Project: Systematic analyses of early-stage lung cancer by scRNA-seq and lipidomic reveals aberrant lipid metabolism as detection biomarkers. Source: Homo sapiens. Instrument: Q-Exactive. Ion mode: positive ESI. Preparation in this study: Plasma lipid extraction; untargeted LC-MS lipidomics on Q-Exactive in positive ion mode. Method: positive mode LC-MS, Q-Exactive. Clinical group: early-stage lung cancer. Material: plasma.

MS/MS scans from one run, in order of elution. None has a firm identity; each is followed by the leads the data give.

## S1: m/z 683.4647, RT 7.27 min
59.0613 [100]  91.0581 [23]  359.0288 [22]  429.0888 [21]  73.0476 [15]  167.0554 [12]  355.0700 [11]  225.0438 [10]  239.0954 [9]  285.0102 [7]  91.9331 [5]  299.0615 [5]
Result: Likely siloxane background ion. Confidence 0.95.

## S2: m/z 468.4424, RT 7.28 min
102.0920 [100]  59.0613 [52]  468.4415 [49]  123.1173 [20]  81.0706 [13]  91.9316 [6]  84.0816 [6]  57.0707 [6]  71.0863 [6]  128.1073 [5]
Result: Fragments with one fitting formula: 123.1173 C9H15+, 84.0816 C5H10N+, 81.0706 C6H9+, 71.0863 C5H11+, 59.0613 C2H7N2+, 57.0707 C4H9+. No confident formula. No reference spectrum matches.

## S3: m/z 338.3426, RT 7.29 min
338.3427 [100] [C22H44NO+ (precursor)]  256.2643 [78] [C16H34NO+]  83.0863 [20] [C6H11+]  91.9331 [11]  257.2669 [8]  69.0706 [8] [C5H9+]  91.9275 [8]  97.1018 [7] [C7H13+]  59.0612 [7]  55.0551 [7] [C4H7+]  102.0918 [6] [C5H12NO+]  57.0707 [5] [C4H9+]  97.0657 [5] [C6H9O+]  81.0707 [4] [C6H9+]  321.3154 [4] [C22H41O+]  95.0865 [4] [C7H11+]  121.1017 [4] [C9H13+]  111.1178 [3] [C8H15+]  258.9766 [3]  96.8573 [3]
Result: The ion is C22H44NO+. Confidence 1.00.
Candidates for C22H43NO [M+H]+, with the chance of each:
- N-cyclohexylhexadecanamide, CCCCCCCCCCCCCCCC(=O)NC1CCCCC1: 0.11
- other: 0.89

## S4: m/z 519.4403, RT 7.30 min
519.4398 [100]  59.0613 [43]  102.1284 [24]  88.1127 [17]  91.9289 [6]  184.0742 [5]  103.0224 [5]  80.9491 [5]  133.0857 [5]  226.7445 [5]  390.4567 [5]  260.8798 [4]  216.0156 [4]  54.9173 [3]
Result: The ion is C31H60NaO4+. This ion alone may not settle the call.

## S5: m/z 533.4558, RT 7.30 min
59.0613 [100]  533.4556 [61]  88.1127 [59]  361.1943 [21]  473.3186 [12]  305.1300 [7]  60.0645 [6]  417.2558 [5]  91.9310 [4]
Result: The ion is C32H62NaO4+. This ion alone may not settle the call. Some main peaks are unassigned, so the spectrum may be mixed.

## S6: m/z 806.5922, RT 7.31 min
184.0738 [100] [C5H15NO4P+]  86.0973 [19] [C5H12N+]  125.0004 [11] [C2H6O4P+]  91.9331 [5]  59.0613 [5]  756.5544 [4] [C42H79NO8P+]
Result: A weak lead: PC 35:1;O2, C43H84NO10P, [M+H]+. Confidence 0.57.

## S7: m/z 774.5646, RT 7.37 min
184.0736 [100] [C5H15NO4P+]  756.5570 [12] [C42H79NO8P+]  86.0973 [11] [C5H12N+]  59.0612 [4]
Result: Probably PC 34:2;O, C42H80NO9P, as [M+H]+. Confidence 0.87.

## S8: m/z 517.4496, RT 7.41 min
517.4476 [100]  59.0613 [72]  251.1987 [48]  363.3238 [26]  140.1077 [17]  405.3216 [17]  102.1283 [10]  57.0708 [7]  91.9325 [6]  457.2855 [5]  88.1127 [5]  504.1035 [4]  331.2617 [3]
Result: Fragments with one fitting formula: 102.1283 C6H16N+, 88.1127 C5H14N+, 59.0613 C2H7N2+, 57.0708 C4H9+. No confident formula. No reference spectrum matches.
